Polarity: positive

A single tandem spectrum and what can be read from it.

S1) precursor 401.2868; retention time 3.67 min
- 69.0704 , 3 [C5H9+]
- 70.0655 , 5 [C4H8N+]
- 72.0811 , 13 [C4H10N+]
- 86.0965 , 12 [C5H12N+]
- 93.0700 , 3 [C7H9+]
- 95.0859 , 3 [C7H11+]
- 120.0807 , 4 [C8H10N+]
- 132.0152 , 3
- 132.1010 , 3
- 184.1107 , 3
- 188.8535 , 3
- 401.2881 , 100 [C18H37N6O4+ (precursor)]
-> Ion formula probably C18H37N6O4+. The call may need more than this one scan. (p = 0.55)
